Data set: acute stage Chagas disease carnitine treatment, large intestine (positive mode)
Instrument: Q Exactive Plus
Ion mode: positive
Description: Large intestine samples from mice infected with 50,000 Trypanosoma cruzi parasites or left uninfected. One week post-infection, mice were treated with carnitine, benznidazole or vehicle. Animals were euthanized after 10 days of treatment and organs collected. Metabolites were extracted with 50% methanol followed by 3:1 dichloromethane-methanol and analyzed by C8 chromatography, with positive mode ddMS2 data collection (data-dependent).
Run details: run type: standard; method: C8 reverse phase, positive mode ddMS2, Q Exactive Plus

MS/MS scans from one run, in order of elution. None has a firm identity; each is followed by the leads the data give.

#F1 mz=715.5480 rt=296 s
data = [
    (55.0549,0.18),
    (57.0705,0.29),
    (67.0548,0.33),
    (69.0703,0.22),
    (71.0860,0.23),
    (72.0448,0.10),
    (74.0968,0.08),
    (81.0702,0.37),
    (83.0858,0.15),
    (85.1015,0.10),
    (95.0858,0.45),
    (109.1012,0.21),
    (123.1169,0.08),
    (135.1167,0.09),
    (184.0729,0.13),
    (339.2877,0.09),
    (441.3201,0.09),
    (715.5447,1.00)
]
Tentative formulas, best first: C39H75N2O9+ (score 0.23, explains 96%). Small ions: 135.1167 C10H15+, 123.1169 C9H15+, 109.1012 C8H13+, 95.0858 C7H11+, 85.1015 C6H13+, 83.0858 C6H11+, 81.0702 C6H9+, 74.0968 C4H12N+, 72.0448 C3H6NO+, 71.0860 C5H11+, 69.0703 C5H9+, 67.0548 C5H7+, 57.0705 C4H9+, 55.0549 C4H7+.

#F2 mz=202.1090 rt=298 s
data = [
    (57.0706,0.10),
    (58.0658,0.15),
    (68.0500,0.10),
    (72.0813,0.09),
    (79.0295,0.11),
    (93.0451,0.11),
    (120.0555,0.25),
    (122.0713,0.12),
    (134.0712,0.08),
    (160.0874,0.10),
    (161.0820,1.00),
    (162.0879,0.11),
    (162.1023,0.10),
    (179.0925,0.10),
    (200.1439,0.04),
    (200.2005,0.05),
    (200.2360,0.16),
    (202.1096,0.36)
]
Ion formula C10H12N5+; adduct and structure open. A better scan would help confirm this.
Fragment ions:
  57.0706: C4H9+ (loss of C6H3N5)
  58.0658: C3H8N+ (loss of C7H4N4)
  68.0500: C4H6N+ (loss of C6H6N4)
  79.0295: C4H3N2+ (loss of C6H9N3)
  93.0451: C5H5N2+ (loss of C5H7N3)
  120.0555: C6H6N3+ (loss of C4H6N2)
  122.0713: C6H8N3+ (loss of C4H4N2)
  134.0712: C7H8N3+ (loss of C3H4N2)
  160.0874: C9H10N3+ (loss of CH2N2)
  161.0820: C8H9N4+ (loss of C2H3N)
  162.1023: C9H12N3+ (loss of CN2)
  202.1096: precursor

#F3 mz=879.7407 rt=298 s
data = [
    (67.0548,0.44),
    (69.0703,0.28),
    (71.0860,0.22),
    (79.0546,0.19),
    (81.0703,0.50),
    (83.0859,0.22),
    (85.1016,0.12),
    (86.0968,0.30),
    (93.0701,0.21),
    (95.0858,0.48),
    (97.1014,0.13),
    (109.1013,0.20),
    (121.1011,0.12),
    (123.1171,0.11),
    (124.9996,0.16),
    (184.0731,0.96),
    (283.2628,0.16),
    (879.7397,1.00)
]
Small ions: 123.1171 C9H15+, 121.1011 C9H13+, 109.1013 C8H13+, 97.1014 C7H13+, 95.0858 C7H11+, 93.0701 C7H9+, 86.0968 C5H12N+, 85.1016 C6H13+, 83.0859 C6H11+, 81.0703 C6H9+, 79.0546 C6H7+, 71.0860 C5H11+, 69.0703 C5H9+, 67.0548 C5H7+.

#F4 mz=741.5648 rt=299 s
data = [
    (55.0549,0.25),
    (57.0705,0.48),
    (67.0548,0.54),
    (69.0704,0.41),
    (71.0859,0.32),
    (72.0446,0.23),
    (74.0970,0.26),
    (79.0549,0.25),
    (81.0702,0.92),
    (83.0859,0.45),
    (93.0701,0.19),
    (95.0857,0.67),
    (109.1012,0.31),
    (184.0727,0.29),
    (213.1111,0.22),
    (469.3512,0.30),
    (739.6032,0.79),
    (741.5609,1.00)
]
Small ions: 109.1012 C8H13+, 95.0857 C7H11+, 93.0701 C7H9+, 83.0859 C6H11+, 81.0702 C6H9+, 79.0549 C6H7+, 74.0970 C4H12N+, 72.0446 C3H6NO+, 71.0859 C5H11+, 69.0704 C5H9+, 67.0548 C5H7+, 57.0705 C4H9+, 55.0549 C4H7+.

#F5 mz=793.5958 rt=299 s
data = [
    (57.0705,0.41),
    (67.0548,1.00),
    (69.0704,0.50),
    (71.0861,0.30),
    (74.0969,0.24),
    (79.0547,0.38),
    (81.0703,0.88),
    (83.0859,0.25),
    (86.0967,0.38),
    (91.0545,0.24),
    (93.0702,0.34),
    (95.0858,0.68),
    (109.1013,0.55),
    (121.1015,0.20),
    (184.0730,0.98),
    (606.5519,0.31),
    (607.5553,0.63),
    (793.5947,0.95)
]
A weak lead: PC O-38:6, C46H82NO7P, [M+H]+. What was isolated is the M+1 isotope of that ion.

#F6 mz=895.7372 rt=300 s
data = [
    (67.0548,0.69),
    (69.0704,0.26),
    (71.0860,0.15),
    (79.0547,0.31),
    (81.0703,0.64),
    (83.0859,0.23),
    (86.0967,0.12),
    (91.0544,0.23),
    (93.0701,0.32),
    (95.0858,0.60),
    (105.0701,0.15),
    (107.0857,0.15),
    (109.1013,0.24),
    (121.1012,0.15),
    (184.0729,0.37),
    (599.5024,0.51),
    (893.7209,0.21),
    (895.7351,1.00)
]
Small ions: 121.1012 C9H13+, 109.1013 C8H13+, 107.0857 C8H11+, 105.0701 C8H9+, 95.0858 C7H11+, 93.0701 C7H9+, 91.0544 C7H7+, 86.0967 C5H12N+, 83.0859 C6H11+, 81.0703 C6H9+, 79.0547 C6H7+, 71.0860 C5H11+, 69.0704 C5H9+, 67.0548 C5H7+.

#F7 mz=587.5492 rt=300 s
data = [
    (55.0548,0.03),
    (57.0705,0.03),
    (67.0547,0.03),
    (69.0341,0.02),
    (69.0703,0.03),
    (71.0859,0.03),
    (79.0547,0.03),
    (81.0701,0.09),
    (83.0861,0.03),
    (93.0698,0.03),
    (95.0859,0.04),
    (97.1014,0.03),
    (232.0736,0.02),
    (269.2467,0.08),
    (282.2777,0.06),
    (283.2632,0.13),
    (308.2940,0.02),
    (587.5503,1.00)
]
Small ions: 97.1014 C7H13+, 95.0859 C7H11+, 93.0698 C7H9+, 83.0861 C6H11+, 81.0701 C6H9+, 79.0547 C6H7+, 71.0859 C5H11+, 69.0703 C5H9+, 69.0341 C4H5O+, 67.0547 C5H7+, 57.0705 C4H9+, 55.0548 C4H7+.

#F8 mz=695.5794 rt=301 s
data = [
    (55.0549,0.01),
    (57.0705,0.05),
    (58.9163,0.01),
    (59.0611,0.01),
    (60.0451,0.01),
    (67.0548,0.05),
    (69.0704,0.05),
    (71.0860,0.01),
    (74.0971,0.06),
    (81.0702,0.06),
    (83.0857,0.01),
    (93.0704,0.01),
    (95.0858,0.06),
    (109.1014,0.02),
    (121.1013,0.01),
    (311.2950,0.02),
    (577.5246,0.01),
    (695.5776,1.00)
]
Small ions: 121.1013 C9H13+, 109.1014 C8H13+, 95.0858 C7H11+, 93.0704 C7H9+, 83.0857 C6H11+, 81.0702 C6H9+, 74.0971 C4H12N+, 71.0860 C5H11+, 69.0704 C5H9+, 67.0548 C5H7+, 60.0451 C2H6NO+, 59.0611 C2H7N2+, 57.0705 C4H9+, 55.0549 C4H7+.

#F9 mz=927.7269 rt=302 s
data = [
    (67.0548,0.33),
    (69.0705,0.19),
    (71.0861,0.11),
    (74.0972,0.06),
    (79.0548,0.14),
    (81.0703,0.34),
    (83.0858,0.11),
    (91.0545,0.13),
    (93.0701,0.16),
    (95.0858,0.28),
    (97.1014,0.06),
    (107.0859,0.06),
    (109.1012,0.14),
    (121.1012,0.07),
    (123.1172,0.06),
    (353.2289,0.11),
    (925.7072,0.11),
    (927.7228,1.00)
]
Small ions: 123.1172 C9H15+, 121.1012 C9H13+, 109.1012 C8H13+, 107.0859 C8H11+, 97.1014 C7H13+, 95.0858 C7H11+, 93.0701 C7H9+, 91.0545 C7H7+, 83.0858 C6H11+, 81.0703 C6H9+, 79.0548 C6H7+, 74.0972 C4H12N+, 71.0861 C5H11+, 69.0705 C5H9+, 67.0548 C5H7+.

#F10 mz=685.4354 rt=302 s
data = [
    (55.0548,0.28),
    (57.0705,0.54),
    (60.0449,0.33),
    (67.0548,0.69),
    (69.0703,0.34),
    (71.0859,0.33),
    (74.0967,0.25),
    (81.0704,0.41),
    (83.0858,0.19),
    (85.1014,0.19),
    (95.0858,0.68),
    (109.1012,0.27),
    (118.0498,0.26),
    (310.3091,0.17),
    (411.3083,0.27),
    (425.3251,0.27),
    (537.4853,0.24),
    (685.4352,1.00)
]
Small ions: 118.0498 C4H8NO3+, 109.1012 C8H13+, 95.0858 C7H11+, 85.1014 C6H13+, 83.0858 C6H11+, 81.0704 C6H9+, 74.0967 C4H12N+, 71.0859 C5H11+, 69.0703 C5H9+, 67.0548 C5H7+, 60.0449 C2H6NO+, 57.0705 C4H9+, 55.0548 C4H7+.

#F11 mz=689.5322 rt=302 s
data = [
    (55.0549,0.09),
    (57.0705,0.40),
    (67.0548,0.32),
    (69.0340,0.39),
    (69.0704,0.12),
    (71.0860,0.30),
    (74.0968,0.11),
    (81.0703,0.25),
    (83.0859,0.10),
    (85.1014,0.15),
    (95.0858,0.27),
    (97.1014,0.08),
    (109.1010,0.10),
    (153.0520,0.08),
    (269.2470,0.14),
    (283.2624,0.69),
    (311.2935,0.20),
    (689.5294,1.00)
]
Small ions: 109.1010 C8H13+, 97.1014 C7H13+, 95.0858 C7H11+, 85.1014 C6H13+, 83.0859 C6H11+, 81.0703 C6H9+, 74.0968 C4H12N+, 71.0860 C5H11+, 69.0704 C5H9+, 69.0340 C4H5O+, 67.0548 C5H7+, 57.0705 C4H9+, 55.0549 C4H7+.

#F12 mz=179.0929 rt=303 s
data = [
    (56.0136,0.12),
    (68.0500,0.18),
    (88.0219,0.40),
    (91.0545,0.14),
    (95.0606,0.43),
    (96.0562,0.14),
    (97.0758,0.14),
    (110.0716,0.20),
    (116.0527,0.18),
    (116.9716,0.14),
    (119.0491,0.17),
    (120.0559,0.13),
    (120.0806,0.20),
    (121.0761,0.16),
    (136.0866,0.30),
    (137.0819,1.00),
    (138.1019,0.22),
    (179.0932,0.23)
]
Tentative composition C8H11N4O+.
Fragment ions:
  56.0136: C2H2NO+ (loss of C6H9N3)
  68.0500: C4H6N+ (loss of C4H5N3O)
  95.0606: C5H7N2+ (loss of C3H4N2O)
  96.0562: C4H6N3+ (loss of C4H5NO)
  97.0758: C5H9N2+ (loss of C3H2N2O)
  110.0716: C5H8N3+ (loss of C3H3NO)
  120.0559: C6H6N3+ (loss of C2H5NO)
  121.0761: C7H9N2+ (loss of CH2N2O)
  136.0866: C7H10N3+ (loss of HNCO)
  137.0819: C6H9N4+ (loss of C2H2O)
  179.0932: precursor

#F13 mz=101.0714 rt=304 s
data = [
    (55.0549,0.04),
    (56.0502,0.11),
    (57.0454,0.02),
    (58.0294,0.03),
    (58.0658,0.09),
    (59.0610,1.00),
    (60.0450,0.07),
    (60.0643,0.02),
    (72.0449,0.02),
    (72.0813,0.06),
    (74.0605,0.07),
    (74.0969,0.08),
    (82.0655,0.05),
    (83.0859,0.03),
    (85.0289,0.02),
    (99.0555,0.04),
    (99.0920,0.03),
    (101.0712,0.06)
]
Likely formula C4H8N2O ([M+H]+, ion C4H9N2O+).
Fragment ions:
  56.0502: C3H6N+ (loss of CH3NO)
  58.0658: C3H8N+ (loss of HNCO)
  59.0610: C2H7N2+ (loss of C2H2O)
  60.0450: C2H6NO+ (loss of C2H3N)
  74.0605: C3H8NO+ (loss of HCN)
  101.0712: precursor

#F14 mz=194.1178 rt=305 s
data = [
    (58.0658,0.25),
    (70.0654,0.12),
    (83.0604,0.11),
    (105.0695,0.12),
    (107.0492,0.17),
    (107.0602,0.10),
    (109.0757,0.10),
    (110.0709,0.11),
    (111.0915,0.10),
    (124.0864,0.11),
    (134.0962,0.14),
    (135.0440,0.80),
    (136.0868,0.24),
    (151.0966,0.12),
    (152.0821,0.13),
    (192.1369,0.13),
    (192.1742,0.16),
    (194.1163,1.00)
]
Neutral losses: C3H9N to 135.0440, C2H4O2 to 134.0962. Small ions: 152.0821 C7H10N3O+, 136.0868 C7H10N3+, 134.0962 C9H12N+, 107.0492 C7H7O+, 105.0695 C8H9+, 70.0654 C4H8N+, 58.0658 C3H8N+.

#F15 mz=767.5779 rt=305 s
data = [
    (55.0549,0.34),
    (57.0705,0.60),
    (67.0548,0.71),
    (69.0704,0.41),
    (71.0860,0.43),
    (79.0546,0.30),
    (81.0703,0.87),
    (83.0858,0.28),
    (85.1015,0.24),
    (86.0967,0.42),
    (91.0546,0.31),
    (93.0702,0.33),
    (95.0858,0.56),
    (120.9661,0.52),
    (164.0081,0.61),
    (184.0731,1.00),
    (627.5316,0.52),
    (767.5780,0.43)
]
Small ions: 95.0858 C7H11+, 93.0702 C7H9+, 91.0546 C7H7+, 86.0967 C5H12N+, 85.1015 C6H13+, 83.0858 C6H11+, 81.0703 C6H9+, 79.0546 C6H7+, 71.0860 C5H11+, 69.0704 C5H9+, 67.0548 C5H7+, 57.0705 C4H9+, 55.0549 C4H7+.

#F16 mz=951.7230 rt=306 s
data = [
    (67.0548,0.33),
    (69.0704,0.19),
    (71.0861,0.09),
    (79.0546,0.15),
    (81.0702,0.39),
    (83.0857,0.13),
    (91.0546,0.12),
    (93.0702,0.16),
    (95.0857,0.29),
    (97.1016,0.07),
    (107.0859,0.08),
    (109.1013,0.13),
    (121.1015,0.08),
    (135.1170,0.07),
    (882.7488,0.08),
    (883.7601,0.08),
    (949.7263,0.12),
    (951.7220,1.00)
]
Tentative composition C57H100NaO9+.
Fragment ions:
  67.0548: C5H7+
  69.0704: C5H9+
  71.0861: C5H11+
  79.0546: C6H7+
  81.0702: C6H9+
  83.0857: C6H11+
  91.0546: C7H7+
  93.0702: C7H9+
  95.0857: C7H11+
  97.1016: C7H13+
  107.0859: C8H11+
  109.1013: C8H13+
  121.1015: C9H13+
  135.1170: C10H15+
  951.7220: precursor

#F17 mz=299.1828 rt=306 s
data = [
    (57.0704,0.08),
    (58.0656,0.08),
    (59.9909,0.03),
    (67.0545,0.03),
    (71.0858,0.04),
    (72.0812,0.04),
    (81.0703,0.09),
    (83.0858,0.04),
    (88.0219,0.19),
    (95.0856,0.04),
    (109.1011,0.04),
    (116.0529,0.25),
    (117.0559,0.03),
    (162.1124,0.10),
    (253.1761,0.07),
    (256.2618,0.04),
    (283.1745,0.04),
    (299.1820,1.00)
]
Small ions: 109.1011 C8H13+, 95.0856 C7H11+, 83.0858 C6H11+, 81.0703 C6H9+, 72.0812 C4H10N+, 71.0858 C5H11+, 67.0545 C5H7+, 58.0656 C3H8N+, 57.0704 C4H9+.

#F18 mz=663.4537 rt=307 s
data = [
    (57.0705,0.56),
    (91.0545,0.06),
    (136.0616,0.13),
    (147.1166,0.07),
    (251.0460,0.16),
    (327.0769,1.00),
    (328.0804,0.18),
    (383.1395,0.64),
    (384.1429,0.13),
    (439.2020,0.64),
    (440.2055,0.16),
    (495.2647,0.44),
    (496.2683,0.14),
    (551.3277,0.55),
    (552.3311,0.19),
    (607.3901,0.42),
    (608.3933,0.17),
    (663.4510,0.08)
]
Neutral losses: C4H8 to 607.3901. Small ions: 147.1166 C11H15+, 91.0545 C7H7+, 57.0705 C4H9+.

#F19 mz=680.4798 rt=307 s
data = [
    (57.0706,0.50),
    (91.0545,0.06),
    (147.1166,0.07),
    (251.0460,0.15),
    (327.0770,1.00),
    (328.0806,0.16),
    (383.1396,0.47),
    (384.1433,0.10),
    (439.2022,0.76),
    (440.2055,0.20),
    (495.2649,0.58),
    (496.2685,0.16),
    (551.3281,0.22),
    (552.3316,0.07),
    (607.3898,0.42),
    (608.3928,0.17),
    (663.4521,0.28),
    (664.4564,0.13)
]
Tentative composition C42H67NO4P+.
Fragment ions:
  57.0706: C4H9+
  91.0545: C7H7+
  147.1166: C11H15+
  383.1396: C22H24O4P+
  439.2022: C26H32O4P+
  495.2649: C30H40O4P+ (loss of C12H27N)
  551.3281: C34H48O4P+ (loss of C8H19N)
  607.3898: C38H56O4P+ (loss of C4H11N)
  663.4521: C42H64O4P+ (loss of NH3)

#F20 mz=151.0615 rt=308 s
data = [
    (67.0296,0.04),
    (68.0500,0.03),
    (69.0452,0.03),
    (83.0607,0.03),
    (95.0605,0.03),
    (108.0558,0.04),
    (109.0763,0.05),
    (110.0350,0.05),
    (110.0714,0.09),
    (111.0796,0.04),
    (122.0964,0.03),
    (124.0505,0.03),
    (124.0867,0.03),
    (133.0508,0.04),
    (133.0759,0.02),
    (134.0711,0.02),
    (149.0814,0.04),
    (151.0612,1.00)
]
Ion formula C6H7N4O+; adduct and structure open.

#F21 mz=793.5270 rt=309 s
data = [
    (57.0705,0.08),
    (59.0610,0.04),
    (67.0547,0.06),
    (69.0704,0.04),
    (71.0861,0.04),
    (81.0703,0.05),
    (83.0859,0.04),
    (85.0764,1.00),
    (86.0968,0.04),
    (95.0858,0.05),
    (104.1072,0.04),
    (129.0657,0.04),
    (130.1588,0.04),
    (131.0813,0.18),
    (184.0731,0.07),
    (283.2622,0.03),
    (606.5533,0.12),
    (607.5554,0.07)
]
Small ions: 131.0813 C5H11N2O2+, 95.0858 C7H11+, 85.0764 C4H9N2+, 81.0703 C6H9+, 67.0547 C5H7+, 57.0705 C4H9+.

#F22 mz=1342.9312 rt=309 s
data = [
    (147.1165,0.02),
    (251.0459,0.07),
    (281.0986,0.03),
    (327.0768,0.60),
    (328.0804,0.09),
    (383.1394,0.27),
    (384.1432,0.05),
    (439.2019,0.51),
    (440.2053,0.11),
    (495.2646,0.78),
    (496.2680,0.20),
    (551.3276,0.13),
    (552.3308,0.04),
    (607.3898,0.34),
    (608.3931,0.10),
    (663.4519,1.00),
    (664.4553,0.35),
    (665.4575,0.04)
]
Ion formula C84H130NO8P2+; adduct and structure open. Another ion of the same compound would help confirm this.

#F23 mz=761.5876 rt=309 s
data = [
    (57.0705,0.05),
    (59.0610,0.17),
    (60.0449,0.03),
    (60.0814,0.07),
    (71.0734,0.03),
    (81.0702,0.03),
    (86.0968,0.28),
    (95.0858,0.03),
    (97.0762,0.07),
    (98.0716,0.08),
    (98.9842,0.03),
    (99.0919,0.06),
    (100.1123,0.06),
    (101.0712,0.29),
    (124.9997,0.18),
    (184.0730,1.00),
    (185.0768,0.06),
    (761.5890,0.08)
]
Tentative composition C42H83NO8P+. Likely class: Glycerophospholipids. What was isolated is the M+1 isotope of that ion.

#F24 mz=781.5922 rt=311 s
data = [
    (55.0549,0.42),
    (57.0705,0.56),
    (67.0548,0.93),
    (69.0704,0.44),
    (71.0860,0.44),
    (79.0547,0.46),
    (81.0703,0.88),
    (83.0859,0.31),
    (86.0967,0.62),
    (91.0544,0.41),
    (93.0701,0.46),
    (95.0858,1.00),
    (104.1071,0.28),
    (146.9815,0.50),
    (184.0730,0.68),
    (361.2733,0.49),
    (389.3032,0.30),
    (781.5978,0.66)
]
Tentative composition C45H83NO7P+. What was isolated is the M+1 isotope of that ion.

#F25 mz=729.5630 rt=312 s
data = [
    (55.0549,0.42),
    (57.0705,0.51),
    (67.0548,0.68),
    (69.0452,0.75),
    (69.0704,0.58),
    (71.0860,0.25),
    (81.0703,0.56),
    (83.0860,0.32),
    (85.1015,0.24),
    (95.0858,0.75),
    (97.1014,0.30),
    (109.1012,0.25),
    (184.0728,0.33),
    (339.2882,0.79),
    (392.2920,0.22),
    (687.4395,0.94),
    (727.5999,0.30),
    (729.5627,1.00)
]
Likely formula C41H78NO7P ([M+H]+, ion C41H79NO7P+). What was isolated is the M+1 isotope of that ion.
